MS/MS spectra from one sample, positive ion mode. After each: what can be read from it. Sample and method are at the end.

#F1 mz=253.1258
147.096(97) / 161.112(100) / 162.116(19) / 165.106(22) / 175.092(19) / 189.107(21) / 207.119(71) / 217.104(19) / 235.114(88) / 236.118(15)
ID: Neutral losses: H2O to 235.114, 2 H2O to 217.104, CH2O2 to 207.119. No confident formula. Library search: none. Retention time: 222 s.

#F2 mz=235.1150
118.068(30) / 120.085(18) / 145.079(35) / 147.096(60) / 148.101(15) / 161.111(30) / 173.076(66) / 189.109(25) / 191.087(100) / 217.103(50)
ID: Neutral losses: H2O to 217.103, CH2O2 to 189.109. No confident formula. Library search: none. Retention time: 228 s.

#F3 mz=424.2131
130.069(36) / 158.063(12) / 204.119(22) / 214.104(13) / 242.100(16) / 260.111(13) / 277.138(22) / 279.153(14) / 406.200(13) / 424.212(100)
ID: Neutral losses: H2O to 406.200. No confident formula. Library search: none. Retention time: 231 s.

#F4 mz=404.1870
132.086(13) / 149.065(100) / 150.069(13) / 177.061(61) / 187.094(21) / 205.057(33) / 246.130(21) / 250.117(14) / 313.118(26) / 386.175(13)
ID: Neutral losses: H2O to 386.175. No confident formula. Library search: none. Retention time: 254 s.

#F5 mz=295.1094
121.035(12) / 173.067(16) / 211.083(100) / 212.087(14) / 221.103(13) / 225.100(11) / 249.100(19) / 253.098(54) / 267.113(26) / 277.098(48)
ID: Neutral losses: H2O to 277.098, CO to 267.113, C2H2O to 253.098. No confident formula. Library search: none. Retention time: 261 s.

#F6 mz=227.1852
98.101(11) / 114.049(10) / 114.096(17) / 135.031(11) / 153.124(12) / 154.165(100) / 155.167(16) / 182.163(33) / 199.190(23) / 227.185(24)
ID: Neutral losses: CO to 199.190, CH3NO to 182.163. No confident formula. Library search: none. Retention time: 280 s.

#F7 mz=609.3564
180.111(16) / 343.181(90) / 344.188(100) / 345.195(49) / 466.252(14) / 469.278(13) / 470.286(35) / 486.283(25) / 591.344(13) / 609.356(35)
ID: Neutral losses: H2O to 591.344. Candidate ion formulas, none certain: C32H53N2O7S+ (96% of fragment height). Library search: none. Retention time: 287 s.

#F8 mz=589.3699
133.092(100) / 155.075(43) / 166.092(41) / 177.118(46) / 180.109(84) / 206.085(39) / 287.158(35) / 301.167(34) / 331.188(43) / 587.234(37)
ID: Tentative composition C30H49N6O6+. Another ion of the same compound would help confirm this. Estimated probability 0.55. Retention time: 289 s.

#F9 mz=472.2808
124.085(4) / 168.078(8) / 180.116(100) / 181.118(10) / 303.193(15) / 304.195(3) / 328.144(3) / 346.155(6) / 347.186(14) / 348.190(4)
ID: Tentative composition C26H38N3O5+. Another ion of the same compound would help confirm this. Retention time: 317 s.

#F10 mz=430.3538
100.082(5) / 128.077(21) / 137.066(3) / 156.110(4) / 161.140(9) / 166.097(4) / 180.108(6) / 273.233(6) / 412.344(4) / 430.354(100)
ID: Neutral losses: H2O to 412.344. By mass alone: 161.140 C6H17N4O+. No confident formula. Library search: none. Retention time: 325 s.

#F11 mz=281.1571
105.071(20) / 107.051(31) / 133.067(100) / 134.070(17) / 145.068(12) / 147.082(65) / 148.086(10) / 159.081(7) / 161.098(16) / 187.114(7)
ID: Candidate ion formulas, none certain: C16H25O2S+ (74% of fragment height). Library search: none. Retention time: 331 s.

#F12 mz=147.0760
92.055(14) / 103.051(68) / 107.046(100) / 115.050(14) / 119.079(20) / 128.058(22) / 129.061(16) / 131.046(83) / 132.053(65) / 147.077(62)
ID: Neutral losses: CH4O to 115.050. No confident formula. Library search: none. Retention time: 349 s.

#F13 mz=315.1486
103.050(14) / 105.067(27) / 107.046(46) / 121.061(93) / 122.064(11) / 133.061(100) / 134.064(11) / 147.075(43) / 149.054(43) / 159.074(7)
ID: By mass alone: 147.075 C5H11N2O3+. Candidate ion formulas, none certain: C13H23N4O3S+ (86% of fragment height). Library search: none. Retention time: 351 s.

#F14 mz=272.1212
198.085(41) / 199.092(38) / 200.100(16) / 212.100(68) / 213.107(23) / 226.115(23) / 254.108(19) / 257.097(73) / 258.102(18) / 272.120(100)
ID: Neutral losses: CH2O2 to 226.115, C2H4O2 to 212.100. No confident formula. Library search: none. Retention time: 355 s.

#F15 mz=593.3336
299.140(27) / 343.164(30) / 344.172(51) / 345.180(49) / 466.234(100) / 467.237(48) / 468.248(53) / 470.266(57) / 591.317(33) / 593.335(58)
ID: C33H45N4O6+; most likely C33H44N4O6 as [M+H]+. No structure assigned. Class: Tetrapyrroles and derivatives. This scan alone may not settle the call. Estimated probability 0.91. Retention time: 363 s.
Peak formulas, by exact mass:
299.140 C17H19N2O3+
343.164 C19H23N2O4+
345.180 C19H25N2O4+
593.335 precursor
Possible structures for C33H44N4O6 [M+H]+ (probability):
0.30 C=CC1=C(C)C(Cc2[nH]c(Cc3[nH]c(CC4NC(=O)C(C)C4CC)c(C)c3CCC(=O)O)c(CCC(=O)O)c2C)NC1=O
0.04 CCC=C(C)C(Cc1[nH]c(C=C2N=C(CC3NC(=O)C(C)=C3CC)C(C)=C2CCC(=O)O)c(CCC(=O)O)c1C)NC=O
0.66 none of these

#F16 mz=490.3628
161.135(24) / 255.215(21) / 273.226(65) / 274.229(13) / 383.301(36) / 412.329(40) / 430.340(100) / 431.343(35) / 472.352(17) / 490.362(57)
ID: Neutral losses: H2O to 472.352, C2H4O2 to 430.340. No confident formula. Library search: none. Retention time: 369 s.

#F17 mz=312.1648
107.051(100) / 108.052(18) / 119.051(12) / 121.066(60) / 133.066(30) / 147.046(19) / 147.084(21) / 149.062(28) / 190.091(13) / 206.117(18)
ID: No confident formula. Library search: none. Retention time: 370 s.

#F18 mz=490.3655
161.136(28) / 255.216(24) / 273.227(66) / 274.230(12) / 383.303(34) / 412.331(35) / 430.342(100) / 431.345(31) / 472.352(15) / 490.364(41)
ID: Neutral losses: H2O to 472.352, C2H4O2 to 430.342. No confident formula. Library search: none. Retention time: 371 s.

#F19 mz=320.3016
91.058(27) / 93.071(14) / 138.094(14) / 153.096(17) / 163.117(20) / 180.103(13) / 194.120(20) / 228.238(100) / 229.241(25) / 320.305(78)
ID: By mass alone: 93.071 C7H9+. No confident formula. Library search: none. Retention time: 371 s.

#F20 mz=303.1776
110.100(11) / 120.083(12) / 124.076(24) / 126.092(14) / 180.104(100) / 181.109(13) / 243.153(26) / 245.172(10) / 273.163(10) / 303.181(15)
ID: By mass alone: 124.076 C7H10NO+. No confident formula. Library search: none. Retention time: 372 s.

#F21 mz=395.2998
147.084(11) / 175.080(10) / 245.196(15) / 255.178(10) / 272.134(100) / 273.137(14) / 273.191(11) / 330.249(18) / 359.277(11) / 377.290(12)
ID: Neutral losses: H2O to 377.290, 2 H2O to 359.277. No confident formula. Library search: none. Retention time: 376 s.

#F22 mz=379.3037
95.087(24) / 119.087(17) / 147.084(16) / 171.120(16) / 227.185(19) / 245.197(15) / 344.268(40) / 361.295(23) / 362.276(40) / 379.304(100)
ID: Neutral losses: NH3 to 362.276, H2O to 361.295, H2O + NH3 to 344.268. No confident formula. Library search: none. Retention time: 377 s.

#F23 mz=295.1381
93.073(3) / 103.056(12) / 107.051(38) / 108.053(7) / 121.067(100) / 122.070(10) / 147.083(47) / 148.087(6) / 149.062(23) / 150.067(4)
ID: Candidate ion formulas, none certain: C16H23O3S+ (78% of fragment height). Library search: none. Retention time: 381 s.

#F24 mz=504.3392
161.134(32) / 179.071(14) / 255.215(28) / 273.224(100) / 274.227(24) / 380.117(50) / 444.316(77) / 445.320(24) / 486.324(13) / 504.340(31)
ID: Neutral losses: C2H4O2 to 444.316. No confident formula. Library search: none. Retention time: 382 s.

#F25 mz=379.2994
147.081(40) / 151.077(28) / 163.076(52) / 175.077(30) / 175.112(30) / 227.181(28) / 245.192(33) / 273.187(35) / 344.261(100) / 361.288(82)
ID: Neutral losses: H2O to 361.288, H2O + NH3 to 344.261. No confident formula. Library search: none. Retention time: 384 s.

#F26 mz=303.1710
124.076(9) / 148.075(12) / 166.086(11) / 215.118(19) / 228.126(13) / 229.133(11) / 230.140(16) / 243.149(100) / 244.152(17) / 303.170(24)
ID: Tentatively CCC1=C(C)C(=O)NC1=Cc1[nH]c(C)c(CCC(=O)O)c1C or a related isomer (C17H22N2O3, [M+H]+). Class: Tetrapyrroles and derivatives. Estimated probability 0.52. Retention time: 387 s.
Peak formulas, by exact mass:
124.076 C7H10NO+
148.075 C9H10NO+
166.086 C9H12NO2+
215.118 C13H15N2O+ (C4H8O2 lost)
229.133 C14H17N2O+ (C3H6O2 lost)
243.149 C15H19N2O+ (C2H4O2 lost)
303.170 precursor
Possible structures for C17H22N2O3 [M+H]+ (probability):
0.20 CCC1=C(C)C(=O)NC1=Cc1[nH]c(C)c(CCC(=O)O)c1C
0.04 CCC1=C(CC)C(=Cc2[nH]cc(CCC(=O)O)c2C)NC1=O
0.03 CCC1=C(C)C(=O)NC1=Cc1cc(C)c(CCCC(=O)O)[nH]1
0.73 none of these

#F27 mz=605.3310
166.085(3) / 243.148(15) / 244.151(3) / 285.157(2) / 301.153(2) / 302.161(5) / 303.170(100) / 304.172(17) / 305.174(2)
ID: C34H45N4O6+; most likely C17H22N2O3 as [2M+H]+. No structure assigned. Another ion of the same compound would help confirm this. Estimated probability 0.75. Retention time: 390 s.
Peak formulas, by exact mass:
243.148 C15H19N2O+
302.161 C14H24NO6+
303.170 C17H23N2O3+

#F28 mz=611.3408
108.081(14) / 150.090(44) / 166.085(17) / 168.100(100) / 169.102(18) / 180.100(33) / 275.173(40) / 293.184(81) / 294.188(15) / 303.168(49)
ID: C33H47N4O7+; most likely C33H46N4O7 as [M+H]+. No structure assigned. Class: Tetrapyrroles and derivatives. Estimated probability 0.82. Retention time: 391 s.
Peak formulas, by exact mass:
108.081 C7H10N+
150.090 C9H12NO+
166.085 C9H12NO2+
275.173 C16H23N2O2+
293.184 C16H25N2O3+

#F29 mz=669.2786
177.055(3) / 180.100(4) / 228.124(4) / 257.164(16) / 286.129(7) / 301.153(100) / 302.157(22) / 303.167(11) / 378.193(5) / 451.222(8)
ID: Candidate ion formulas, none certain: C36H40F3N2O7+ (100% of fragment height). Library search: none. Retention time: 391 s.

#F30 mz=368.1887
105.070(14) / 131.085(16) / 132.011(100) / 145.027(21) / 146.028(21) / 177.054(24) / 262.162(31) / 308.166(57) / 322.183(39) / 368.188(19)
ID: C19H30NO4S+; most likely C19H29NO4S as [M+H]+. No structure assigned. Estimated probability 0.88. Retention time: 393 s.
Peak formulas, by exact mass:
105.070 C8H9+
131.085 C10H11+
132.011 C4H6NO2S+
145.027 C9H5O2+
146.028 C5H8NO2S+
177.054 C10H9O3+
262.162 C16H24NS+
308.166 C17H26NO2S+ (C2H4O2 lost)
322.183 C18H28NO2S+ (CH2O2 lost)
368.188 precursor

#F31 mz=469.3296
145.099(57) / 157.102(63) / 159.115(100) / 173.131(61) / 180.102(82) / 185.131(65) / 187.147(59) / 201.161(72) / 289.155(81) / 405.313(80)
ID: Ion formula C30H45O4+; adduct and structure open. Retention time: 395 s.

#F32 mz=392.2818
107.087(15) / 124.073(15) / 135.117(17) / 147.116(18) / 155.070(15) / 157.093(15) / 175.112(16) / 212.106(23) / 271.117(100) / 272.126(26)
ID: By mass alone: 135.117 C10H15+. No confident formula. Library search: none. Retention time: 399 s.

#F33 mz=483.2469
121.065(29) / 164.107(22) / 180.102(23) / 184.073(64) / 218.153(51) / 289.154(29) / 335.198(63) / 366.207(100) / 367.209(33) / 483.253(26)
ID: By mass alone: 121.065 C8H9O+. No confident formula. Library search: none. Retention time: 399 s.

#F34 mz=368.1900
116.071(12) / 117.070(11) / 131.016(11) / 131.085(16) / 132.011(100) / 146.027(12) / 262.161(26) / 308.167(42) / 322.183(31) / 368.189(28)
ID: C19H30NO4S+; most likely C19H29NO4S as [M+H]+. No structure assigned. This scan alone may not settle the call. Estimated probability 0.83. Retention time: 401 s.
Peak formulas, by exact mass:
116.071 C5H10NO2+
117.070 C9H9+
131.016 C5H7O2S+
131.085 C10H11+
132.011 C4H6NO2S+
146.027 C5H8NO2S+
262.161 C16H24NS+
308.167 C17H26NO2S+ (C2H4O2 lost)
322.183 C18H28NO2S+ (CH2O2 lost)
368.189 precursor

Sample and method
Listed for the study as a whole: Homo sapiens, Rattus norvegicus
Mass spectrometer: maXis
Preparation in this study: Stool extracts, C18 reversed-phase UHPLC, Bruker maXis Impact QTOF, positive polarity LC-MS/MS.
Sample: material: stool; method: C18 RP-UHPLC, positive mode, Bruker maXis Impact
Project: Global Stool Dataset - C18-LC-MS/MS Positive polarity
Keywords: Stool
Repository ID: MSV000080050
